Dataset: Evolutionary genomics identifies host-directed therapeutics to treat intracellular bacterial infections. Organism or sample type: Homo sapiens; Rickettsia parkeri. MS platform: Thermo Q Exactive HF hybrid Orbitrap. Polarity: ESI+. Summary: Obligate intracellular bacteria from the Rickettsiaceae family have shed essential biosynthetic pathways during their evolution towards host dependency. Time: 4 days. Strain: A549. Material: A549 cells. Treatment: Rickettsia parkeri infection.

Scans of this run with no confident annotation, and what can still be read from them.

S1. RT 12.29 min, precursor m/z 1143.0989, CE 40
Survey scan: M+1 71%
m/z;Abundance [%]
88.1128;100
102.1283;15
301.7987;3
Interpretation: Low-mass fragments fit 102.1283 C6H16N+, 88.1128 C5H14N+. No confident formula. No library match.

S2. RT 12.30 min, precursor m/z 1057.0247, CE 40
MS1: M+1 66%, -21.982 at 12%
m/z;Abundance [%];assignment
79.0551;13;C6H7+
81.0708;40;C6H9+
83.0863;52;C6H11+
85.1020;68;C6H13+
93.0708;18;C7H9+
95.0864;44;C7H11+
97.1020;45;C7H13+
109.1023;15;C8H13+
111.1171;10;C8H15+
121.1017;12;C9H13+
215.1309;11;C14H17NO+•
301.7956;31;
617.5862;34;
643.5987;15;
645.6204;72;C43H81O3+
647.6317;11;
673.6503;13;
675.6641;31;
701.6792;60;
703.6978;100;
705.7036;11;
729.7031;11;C48H91NO3+•
731.7241;14;
757.7425;33;
769.7080;12;
771.7145;36;C50H93NO4+•
785.7661;21;C52H99NO3+•
797.7371;27;
Interpretation: Ion formula probably C69H134NO5+. Estimated probability 0.74.

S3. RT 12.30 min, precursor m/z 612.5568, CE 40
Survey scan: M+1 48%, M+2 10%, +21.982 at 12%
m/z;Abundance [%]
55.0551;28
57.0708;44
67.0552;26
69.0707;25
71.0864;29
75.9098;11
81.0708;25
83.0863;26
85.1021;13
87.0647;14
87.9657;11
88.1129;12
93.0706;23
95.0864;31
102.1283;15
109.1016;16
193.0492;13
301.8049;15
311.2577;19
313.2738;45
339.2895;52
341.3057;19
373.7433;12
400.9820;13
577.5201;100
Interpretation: Ion formula C37H74NO5+; adduct and structure open.

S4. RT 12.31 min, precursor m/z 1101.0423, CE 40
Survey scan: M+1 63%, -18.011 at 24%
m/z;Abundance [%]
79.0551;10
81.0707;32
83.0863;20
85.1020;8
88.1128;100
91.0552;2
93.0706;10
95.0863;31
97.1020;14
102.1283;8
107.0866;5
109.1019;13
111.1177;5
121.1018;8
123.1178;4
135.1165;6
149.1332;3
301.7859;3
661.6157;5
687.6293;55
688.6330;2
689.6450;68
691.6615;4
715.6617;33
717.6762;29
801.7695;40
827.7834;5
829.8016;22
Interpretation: Ion formula probably C71H136NO6+. The selected precursor is its M+2 isotope peak.

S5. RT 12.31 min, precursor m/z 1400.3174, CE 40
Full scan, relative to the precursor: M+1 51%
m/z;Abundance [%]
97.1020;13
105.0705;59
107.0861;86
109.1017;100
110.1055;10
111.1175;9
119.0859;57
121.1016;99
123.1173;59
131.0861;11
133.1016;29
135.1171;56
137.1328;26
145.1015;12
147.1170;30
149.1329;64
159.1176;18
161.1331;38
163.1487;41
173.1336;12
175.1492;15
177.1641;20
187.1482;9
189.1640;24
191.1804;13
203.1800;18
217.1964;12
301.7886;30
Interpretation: Low-mass fragments fit 173.1336 C13H17+, 163.1487 C12H19+, 161.1331 C12H17+, 159.1176 C12H15+, 149.1329 C11H17+, 133.1016 C10H13+, 131.0861 C10H11+, 123.1173 C9H15+, 121.1016 C9H13+, 119.0859 C9H11+, 111.1175 C8H15+, 109.1017 C8H13+, 107.0861 C8H11+, 105.0705 C8H9+, 97.1020 C7H13+. No confident formula. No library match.

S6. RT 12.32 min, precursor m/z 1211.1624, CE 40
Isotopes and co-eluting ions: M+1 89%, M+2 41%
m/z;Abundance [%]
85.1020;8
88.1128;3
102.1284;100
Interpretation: Low-mass fragments fit 102.1284 C6H16N+, 85.1020 C6H13+. No confident formula. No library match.

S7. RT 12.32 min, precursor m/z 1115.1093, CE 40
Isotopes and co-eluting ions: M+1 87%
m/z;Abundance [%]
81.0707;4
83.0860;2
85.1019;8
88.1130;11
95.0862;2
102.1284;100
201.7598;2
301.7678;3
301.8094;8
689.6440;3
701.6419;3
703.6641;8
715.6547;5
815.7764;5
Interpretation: Low-mass fragments fit 102.1284 C6H16N+, 88.1130 C5H14N+, 85.1019 C6H13+. No confident formula. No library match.

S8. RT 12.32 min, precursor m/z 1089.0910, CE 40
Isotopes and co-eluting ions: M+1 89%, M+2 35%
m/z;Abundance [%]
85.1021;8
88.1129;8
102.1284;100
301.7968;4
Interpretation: Low-mass fragments fit 102.1284 C6H16N+, 88.1129 C5H14N+, 85.1021 C6H13+. No confident formula. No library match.

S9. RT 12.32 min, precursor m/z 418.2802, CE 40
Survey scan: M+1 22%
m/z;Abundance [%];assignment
88.1129;100;C5H14N+
102.1284;4;C6H16N+
138.0190;5;C6H4NO3+
145.8578;4;
301.7993;6;
Interpretation: Ion formula probably C21H40NO7+. This scan alone may not settle the call. Estimated probability 0.70.

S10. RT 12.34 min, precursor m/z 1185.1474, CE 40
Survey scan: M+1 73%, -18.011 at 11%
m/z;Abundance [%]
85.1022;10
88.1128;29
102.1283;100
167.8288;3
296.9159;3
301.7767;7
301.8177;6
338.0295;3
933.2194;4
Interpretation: Low-mass fragments fit 102.1283 C6H16N+, 88.1128 C5H14N+, 85.1022 C6H13+. No confident formula. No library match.

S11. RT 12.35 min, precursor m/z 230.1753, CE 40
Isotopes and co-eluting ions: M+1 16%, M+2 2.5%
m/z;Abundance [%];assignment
55.0552;13;C4H7+ loss of C8H17NO3
57.0709;3;
58.0661;9;C3H8N+ loss of C9H16O3
67.0552;5;C5H7+ loss of C7H17NO3
79.0550;8;C6H7+ loss of C6H17NO3
81.0709;3;
83.0863;12;C6H11+ loss of C6H13NO3
86.0610;3;
93.0709;3;
97.1020;14;C7H13+ loss of C5H11NO3
100.1126;2;
106.0658;2;
107.0862;18;C8H11+ loss of C4H13NO3
109.1013;2;
124.1129;7;C8H14N+ loss of C4H10O3
125.0965;17;C8H13O+ loss of C4H11NO2
135.0806;10;C9H11O+ loss of C3H13NO2
142.1229;11;C8H16NO+ loss of C4H8O2
152.1074;5;C9H14NO+ loss of C3H10O2
153.0916;9;C9H13O2+ loss of C3H11NO
170.1179;100;C9H16NO2+ loss of C3H8O
188.0560;3;
188.1284;3;
189.1124;3;
Interpretation: Likely formula C12H23NO3 ([M+H]+, ion C12H24NO3+). Class: Fatty Acyls. Estimated probability 0.78.

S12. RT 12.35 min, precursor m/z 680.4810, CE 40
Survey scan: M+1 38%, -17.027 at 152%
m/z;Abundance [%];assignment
57.0709;24;C4H9+
86.0211;4;
88.1129;100;
91.0551;6;C7H7+
97.8727;4;
102.1287;14;
151.1199;4;
251.0466;7;
301.7704;12;
301.8128;19;
314.7081;5;
327.0786;52;
327.2806;4;
383.1427;24;C22H24O4P+
439.2052;49;C26H32O4P+
495.2680;40;C30H40O4P+ loss of C12H27N
551.3285;17;
575.7187;5;
607.3922;30;
663.4608;23;
Interpretation: Ion formula probably C42H67NO4P+. Estimated probability 0.55.

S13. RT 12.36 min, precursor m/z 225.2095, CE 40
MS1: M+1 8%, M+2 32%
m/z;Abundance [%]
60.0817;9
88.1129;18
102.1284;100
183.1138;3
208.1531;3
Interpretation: Low-mass fragments fit 102.1284 C6H16N+, 88.1129 C5H14N+, 60.0817 C3H10N+. No confident formula. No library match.

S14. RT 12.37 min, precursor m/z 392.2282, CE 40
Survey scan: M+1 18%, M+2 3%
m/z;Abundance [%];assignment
69.0344;10;C4H5O+
113.0603;100;C6H9O2+
149.0236;5;C8H5O3+
150.0267;2;
Interpretation: Tentatively C=C(C)C(=O)OCCOCCOCCOCCOCCOC(=O)C(=C)C (C18H30O8, [M+NH4]+). Estimated probability 0.68.
Chance of each structure for C18H30O8 [M+NH4]+: C=C(C)C(=O)OCCOCCOCCOCCOCCOC(=O)C(=C)C: 0.68 | none of these: 0.32

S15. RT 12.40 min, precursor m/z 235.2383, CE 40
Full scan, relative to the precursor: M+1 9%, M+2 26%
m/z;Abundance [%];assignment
58.0663;5;C3H8N+ loss of C9H23NO2
72.0819;4;C4H10N+ loss of C8H21NO2
76.0769;4;C3H10NO+ loss of C9H21NO
86.0972;12;C5H12N+ loss of C7H19NO2
118.1231;100;C6H16NO+ loss of C6H15NO
132.1384;8;C7H18NO+ loss of C5H13NO
Interpretation: Ion formula probably C12H31N2O2+. This scan alone may not settle the call. Estimated probability 0.80.

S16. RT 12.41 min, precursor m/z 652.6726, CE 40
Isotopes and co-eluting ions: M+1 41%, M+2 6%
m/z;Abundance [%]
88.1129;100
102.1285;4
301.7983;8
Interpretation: Low-mass fragments fit 88.1129 C5H14N+. Candidate ion formulas, none certain: C41H86N3O2+ 0.31. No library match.

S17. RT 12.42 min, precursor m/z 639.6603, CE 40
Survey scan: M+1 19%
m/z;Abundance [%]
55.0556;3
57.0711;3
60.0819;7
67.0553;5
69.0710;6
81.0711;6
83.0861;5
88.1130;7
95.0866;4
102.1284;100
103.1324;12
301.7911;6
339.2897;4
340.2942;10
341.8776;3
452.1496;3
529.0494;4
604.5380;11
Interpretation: Low-mass fragments fit 102.1284 C6H16N+, 88.1130 C5H14N+. No confident formula. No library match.

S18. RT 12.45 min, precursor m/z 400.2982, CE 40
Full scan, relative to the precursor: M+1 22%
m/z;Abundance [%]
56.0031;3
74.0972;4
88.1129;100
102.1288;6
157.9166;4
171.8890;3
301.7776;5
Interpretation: Low-mass fragments fit 102.1288 C6H16N+, 88.1129 C5H14N+. Candidate ion formulas, none certain: C22H43NO3P+ 0.11. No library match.

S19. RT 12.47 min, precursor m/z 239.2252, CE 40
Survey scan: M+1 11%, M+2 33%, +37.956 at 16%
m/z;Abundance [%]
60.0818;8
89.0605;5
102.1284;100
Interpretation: Low-mass fragments fit 102.1284 C6H16N+. No confident formula. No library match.
